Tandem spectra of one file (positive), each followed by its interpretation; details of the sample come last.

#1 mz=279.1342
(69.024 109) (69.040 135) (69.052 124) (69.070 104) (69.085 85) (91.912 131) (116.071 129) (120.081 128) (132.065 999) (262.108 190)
Best ion formula, uncertain: C14H19N2O4+. A better scan would help confirm this. (p = 0.60). RT 2.8 min.
Assigned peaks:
- 69.070 C5H9+
- 116.071 C5H10NO2+
- 120.081 C8H10N+
- 132.065 C5H10NO3+
- 262.108 C14H16NO4+ (loss of NH3)
Candidates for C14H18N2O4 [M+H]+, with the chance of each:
- NC(Cc1ccccc1)C(=O)N1CC(O)CC1C(=O)O, p=24%
- alpha-ribazole, Cc1cc2ncn(C3OC(CO)C(O)C3O)c2cc1C, p=5%
- none of these, p=71%

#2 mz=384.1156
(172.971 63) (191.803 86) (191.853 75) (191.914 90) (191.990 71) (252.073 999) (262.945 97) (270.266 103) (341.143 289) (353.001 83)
Likely S-N6-succinyladenosine, O=C(O)CC(Nc1ncnc2c1ncn2C1OC(CO)C(O)C1O)C(=O)O (C14H17N5O8, [M+H]+). A better scan would help confirm this. (p = 0.72). RT 3.0 min.
Assigned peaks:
- 252.073 C9H10N5O4+ from *n1cnc2c(NC(CC(=O)O)C(=O)O)ncnc21
Candidates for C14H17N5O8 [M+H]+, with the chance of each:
- S-N6-succinyladenosine, O=C(O)CC(Nc1ncnc2c1ncn2C1OC(CO)C(O)C1O)C(=O)O, p=72%
- none of these, p=28%

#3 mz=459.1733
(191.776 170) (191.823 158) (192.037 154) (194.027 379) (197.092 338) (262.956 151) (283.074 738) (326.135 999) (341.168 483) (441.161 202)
Neutral losses: H2O to 441.161. RT 3.2 min.

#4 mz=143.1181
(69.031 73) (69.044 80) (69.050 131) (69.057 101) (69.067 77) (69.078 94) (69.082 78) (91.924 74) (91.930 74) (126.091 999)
Best ion formula, uncertain: C7H15N2O+. (p = 0.79). RT 3.4 min.
Assigned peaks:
- 69.044 C3H5N2+ (loss of C4H10O)
- 126.091 C7H12NO+ (loss of NH3)

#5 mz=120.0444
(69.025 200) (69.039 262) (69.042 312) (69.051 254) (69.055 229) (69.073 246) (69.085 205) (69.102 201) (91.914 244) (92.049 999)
The ion is C7H6NO+. Much of the strong signal is not assigned to this ion. RT 3.5 min.

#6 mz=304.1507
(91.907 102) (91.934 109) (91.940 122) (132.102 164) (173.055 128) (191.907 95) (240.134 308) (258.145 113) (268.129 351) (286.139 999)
Best ion formula, uncertain: C12H22N3O6+. A better scan would help confirm this. (p = 0.86). RT 3.5 min.
Assigned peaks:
- 132.102 C6H14NO2+
- 173.055 C6H9N2O4+
- 240.134 C11H18N3O3+ (loss of CH2O2 + H2O)
- 268.129 C12H18N3O4+ (loss of 2 H2O)
- 286.139 C12H20N3O5+ (loss of H2O)
Candidates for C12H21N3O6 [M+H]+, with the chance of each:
- 1,3,5-tris(2-hydroxypropyl)-1,3,5-triazinane-2,4,6-trione, CC(O)Cn1c(=O)n(CC(C)O)c(=O)n(CC(C)O)c1=O, p=12%
- none of these, p=88%

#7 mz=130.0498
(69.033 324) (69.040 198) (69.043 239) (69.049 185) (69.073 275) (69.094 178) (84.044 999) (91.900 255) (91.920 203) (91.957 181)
Likely formula C5H7NO3 ([M+H]+, ion C5H8NO3+). Much of the strong signal is not assigned to this ion. RT 3.7 min.

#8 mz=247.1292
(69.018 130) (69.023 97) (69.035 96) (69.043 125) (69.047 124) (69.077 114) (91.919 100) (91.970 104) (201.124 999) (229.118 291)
Likely formula C10H18N2O5 ([M+H]+, ion C10H19N2O5+). A better scan would help confirm this. (p = 0.72). RT 3.8 min.
Assigned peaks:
- 201.124 C9H17N2O3+ (loss of CH2O2)
- 229.118 C10H17N2O4+ (loss of H2O)

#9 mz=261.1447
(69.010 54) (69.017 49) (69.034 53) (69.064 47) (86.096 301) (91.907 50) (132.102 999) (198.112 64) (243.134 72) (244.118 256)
[M+H]+ of C11H20N2O5; a weak lead is gamma-Glutamylleucine, CC(C)CC(NC(=O)CCC(N)C(=O)O)C(=O)O or something close to it. (p = 0.57). RT 3.8 min.
Assigned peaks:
- 69.034 C4H5O+
- 86.096 C5H12N+
- 132.102 C6H14NO2+
- 198.112 C10H16NO3+ (loss of CH5NO2)
- 243.134 C11H19N2O4+ (loss of H2O)
- 244.118 C11H18NO5+ (loss of NH3)
Candidates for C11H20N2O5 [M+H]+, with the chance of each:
- gamma-Glutamylleucine, CC(C)CC(NC(=O)CCC(N)C(=O)O)C(=O)O, p=31%
- gamma-Glu-Ile, CCC(C)C(NC(=O)CCC(N)C(=O)O)C(=O)O, p=20%
- none of these, p=49%

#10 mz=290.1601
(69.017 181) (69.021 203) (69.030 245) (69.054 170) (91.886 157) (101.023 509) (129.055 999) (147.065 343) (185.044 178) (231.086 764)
Likely formula C13H23NO6 ([M+H]+, ion C13H24NO6+). A better scan would help confirm this. (p = 0.77). RT 3.8 min.
Assigned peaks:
- 101.023 C4H5O3+
- 129.055 C6H9O3+
- 147.065 C6H11O4+
- 231.086 C10H15O6+ (loss of C3H9N)
Candidates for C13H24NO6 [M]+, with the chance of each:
- COC(=O)CCCC(=O)OC(CC(=O)O)C[N+](C)(C)C, p=7%
- none of these, p=93%

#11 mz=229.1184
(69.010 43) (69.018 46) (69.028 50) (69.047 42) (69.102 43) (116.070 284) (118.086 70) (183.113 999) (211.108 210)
Likely formula C10H16N2O4 ([M+H]+, ion C10H17N2O4+). A better scan would help confirm this. (p = 0.75). RT 3.9 min.
Assigned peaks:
- 116.070 C5H10NO2+
- 118.086 C5H12NO2+
- 183.113 C9H15N2O2+ (loss of CH2O2)
- 211.108 C10H15N2O3+ (loss of H2O)

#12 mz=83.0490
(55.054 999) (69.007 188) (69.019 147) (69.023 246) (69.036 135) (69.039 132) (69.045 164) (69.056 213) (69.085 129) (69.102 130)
Best ion formula, uncertain: C5H7O+. Much of the strong signal is not assigned to this ion. RT 4.0 min.

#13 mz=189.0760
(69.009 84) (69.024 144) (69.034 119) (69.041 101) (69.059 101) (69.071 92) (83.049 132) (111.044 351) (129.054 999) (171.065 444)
Likely formula C8H12O5 ([M+H]+, ion C8H13O5+). (p = 0.74). RT 4.0 min.
Assigned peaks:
- 69.034 C4H5O+
- 83.049 C5H7O+
- 111.044 C6H7O2+ (loss of C2H6O3)
- 129.054 C6H9O3+ (loss of C2H4O2)
- 171.065 C8H11O4+ (loss of H2O)

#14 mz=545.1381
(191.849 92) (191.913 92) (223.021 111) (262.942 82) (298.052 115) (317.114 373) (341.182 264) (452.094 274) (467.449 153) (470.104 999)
Likely formula C21H28N4O9S2 ([M+H]+, ion C21H29N4O9S2+). A better scan would help confirm this. (p = 0.75). RT 4.6 min.
Assigned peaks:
- 317.114 C17H21N2S2+
- 452.094 C19H22N3O6S2+ (loss of C2H7NO3)
- 470.104 C19H24N3O7S2+ (loss of C2H5NO2)
Candidates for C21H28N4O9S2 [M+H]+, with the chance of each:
- NC(CSSCC(NC(=O)CCC(NC(=O)Cc1ccccc1)C(=O)O)C(=O)NCC(=O)O)C(=O)O (in silico), p=12%
- none of these, p=88%

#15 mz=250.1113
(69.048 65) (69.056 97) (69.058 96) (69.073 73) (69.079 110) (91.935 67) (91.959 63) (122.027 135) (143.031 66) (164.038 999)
Likely formula C10H19NO4S ([M+H]+, ion C10H20NO4S+). A better scan would help confirm this. (p = 0.74). RT 4.6 min.
Assigned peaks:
- 122.027 C3H8NO2S+
- 164.038 C5H10NO3S+ (loss of C5H10O)

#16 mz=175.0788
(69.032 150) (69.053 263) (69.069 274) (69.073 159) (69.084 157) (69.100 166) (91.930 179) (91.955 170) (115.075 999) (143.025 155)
Best ion formula, uncertain: C8H15O2S+. Much of the strong signal is not assigned to this ion. RT 4.6 min.

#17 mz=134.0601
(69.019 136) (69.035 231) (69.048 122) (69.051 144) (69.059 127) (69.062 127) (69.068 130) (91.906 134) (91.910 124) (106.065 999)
Best ion formula, uncertain: C8H8NO+. Much of the strong signal is not assigned to this ion. RT 4.7 min.

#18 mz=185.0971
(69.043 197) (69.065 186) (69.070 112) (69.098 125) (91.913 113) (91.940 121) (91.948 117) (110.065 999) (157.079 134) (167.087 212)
Neutral losses: H2O to 167.087, C2H5NO2 to 110.065. RT 4.9 min.

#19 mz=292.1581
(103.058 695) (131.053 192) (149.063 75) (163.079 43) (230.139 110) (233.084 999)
Neutral losses: C3H9N to 233.084. Candidate ion formulas, none certain: C13H26NO4S+ (55% of fragment height). RT 5.1 min.

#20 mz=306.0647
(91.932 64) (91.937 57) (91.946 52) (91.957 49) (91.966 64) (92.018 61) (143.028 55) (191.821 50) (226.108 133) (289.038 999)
Neutral losses: NH3 to 289.038, SO3 to 226.108. RT 5.1 min.

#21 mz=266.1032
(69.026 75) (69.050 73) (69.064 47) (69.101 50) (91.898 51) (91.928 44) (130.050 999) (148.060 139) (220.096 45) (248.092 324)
Best ion formula, uncertain: C13H16NO5+. A better scan would help confirm this. (p = 0.69). RT 5.5 min.
Assigned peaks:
- 130.050 C5H8NO3+
- 148.060 C5H10NO4+
- 220.096 C12H14NO3+ (loss of CH2O2)
- 248.092 C13H14NO4+ (loss of H2O)

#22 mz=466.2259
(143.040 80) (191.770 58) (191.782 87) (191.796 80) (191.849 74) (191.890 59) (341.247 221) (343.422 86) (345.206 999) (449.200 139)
Best ion formula, uncertain: C24H36NO6S+. (p = 0.58). RT 5.6 min.
Assigned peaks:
- 341.247 C23H33O2+
- 345.206 C21H29O4+
- 449.200 C24H33O6S+ (loss of NH3)

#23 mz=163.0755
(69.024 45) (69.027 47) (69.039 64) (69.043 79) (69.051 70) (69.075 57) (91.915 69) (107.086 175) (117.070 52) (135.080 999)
Best ion formula, uncertain: C10H11O2+. (p = 0.79). RT 5.8 min.
Assigned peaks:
- 107.086 C8H11+ (loss of C2O2)
- 117.070 C9H9+ (loss of CH2O2)
- 135.080 C9H11O+ (loss of CO)

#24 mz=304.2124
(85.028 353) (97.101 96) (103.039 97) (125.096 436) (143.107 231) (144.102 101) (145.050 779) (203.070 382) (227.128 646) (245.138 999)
Tentatively the lipid CAR 8:0;O (C15H29NO5, [M+H]+). (p = 0.62). RT 5.9 min.
Assigned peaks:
- 85.028 C4H5O2+
- 97.101 C7H13+
- 103.039 C4H7O3+
- 125.096 C8H13O+
- 143.107 C8H15O2+
- 144.102 C7H14NO2+
- 145.050 C6H9O4+
- 227.128 C12H19O4+ (loss of C3H11NO)
- 245.138 C12H21O5+ (loss of C3H9N)

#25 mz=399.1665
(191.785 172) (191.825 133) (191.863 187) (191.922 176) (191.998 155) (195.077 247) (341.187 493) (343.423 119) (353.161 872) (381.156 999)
Best ion formula, uncertain: C20H23N4O5+. A better scan would help confirm this. RT 6.0 min.

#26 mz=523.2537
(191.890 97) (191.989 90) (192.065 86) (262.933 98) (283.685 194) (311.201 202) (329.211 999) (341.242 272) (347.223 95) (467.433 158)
Best ion formula, uncertain: C27H39O10+. (p = 0.59). RT 6.3 min.
Assigned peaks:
- 329.211 C21H29O3+

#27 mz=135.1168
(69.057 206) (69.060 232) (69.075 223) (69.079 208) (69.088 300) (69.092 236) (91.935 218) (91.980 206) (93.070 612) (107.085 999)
The ion is C10H15+. Much of the strong signal is not assigned to this ion. RT 6.5 min.

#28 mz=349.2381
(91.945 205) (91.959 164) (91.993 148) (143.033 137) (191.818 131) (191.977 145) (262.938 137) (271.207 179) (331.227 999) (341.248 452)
Best ion formula, uncertain: C21H33O4+. A better scan would help confirm this. Much of the strong signal is not assigned to this ion. RT 6.6 min.

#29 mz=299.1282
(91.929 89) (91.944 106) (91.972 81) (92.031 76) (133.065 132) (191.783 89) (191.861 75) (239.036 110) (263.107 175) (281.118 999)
Best ion formula, uncertain: C18H19O4+. (p = 0.86). RT 6.8 min.
Assigned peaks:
- 133.065 C9H9O+
- 281.118 C18H17O3+ (loss of H2O)

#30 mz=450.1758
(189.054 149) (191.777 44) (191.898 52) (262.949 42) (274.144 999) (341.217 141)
Best ion formula, uncertain: C22H28NO9+. (p = 0.79). RT 6.9 min.
Assigned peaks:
- 189.054 C11H9O3+
- 274.144 C16H20NO3+

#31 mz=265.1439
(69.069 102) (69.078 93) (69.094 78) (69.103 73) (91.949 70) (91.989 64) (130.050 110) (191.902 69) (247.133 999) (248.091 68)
[M+H]+ of C15H20O4; best candidate, uncertain: Gamma-CEHC, Cc1c(O)cc2c(c1C)OC(C)(CCC(=O)O)CC2. (p = 0.54). RT 7.1 min.
Assigned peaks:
- 69.069 C5H9+
- 247.133 C15H19O3+ (loss of H2O)
Candidates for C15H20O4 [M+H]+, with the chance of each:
- Gamma-CEHC, Cc1c(O)cc2c(c1C)OC(C)(CCC(=O)O)CC2, p=54%
- none of these, p=46%

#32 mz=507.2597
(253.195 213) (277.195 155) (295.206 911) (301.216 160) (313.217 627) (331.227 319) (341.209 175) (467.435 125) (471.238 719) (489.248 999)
Best ion formula, uncertain: C27H39O9+. (p = 0.67). RT 7.2 min.
Assigned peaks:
- 253.195 C19H25+
- 277.195 C21H25+
- 295.206 C21H27O+
- 301.216 C20H29O2+
- 313.217 C21H29O2+
- 471.238 C27H35O7+ (loss of 2 H2O)
- 489.248 C27H37O8+ (loss of H2O)

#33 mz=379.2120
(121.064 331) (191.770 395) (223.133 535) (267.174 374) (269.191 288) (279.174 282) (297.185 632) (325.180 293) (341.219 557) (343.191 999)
[M+H]+ of C21H30O6; best candidate, uncertain: 6-beta-Hydroxycortisol, CC12CCC(=O)C=C1C(O)CC1C2C(O)CC2(C)C1CCC2(O)C(=O)CO. RT 7.3 min.

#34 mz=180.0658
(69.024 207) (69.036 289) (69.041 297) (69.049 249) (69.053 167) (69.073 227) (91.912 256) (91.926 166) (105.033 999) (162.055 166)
[M+H]+ of C9H9NO3; a weak lead is Hippuric acid, O=C(O)CNC(=O)c1ccccc1 or something close to it. Much of the strong signal is not assigned to this ion. RT 7.4 min.

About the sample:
Organism: Homo sapiens
Acquired on: LTQ Orbitrap
Study design: Postprandial urine metabolomics in a randomized, single-blinded, two-arm trial of bilberry (Vaccinium myrtillus) and blueberry (Vaccinium corymbosum) supplements. Urine was collected at baseline and several times after intake to follow metabolite kinetics. The data were used to test feature-based molecular networking with nutrition-specific spectral libraries.
Material: urine
Method: positive ionization, DDA, LTQ Orbitrap
Treatment: blueberry (Vaccinium corymbosum) supplement
Time: 0 min
Study: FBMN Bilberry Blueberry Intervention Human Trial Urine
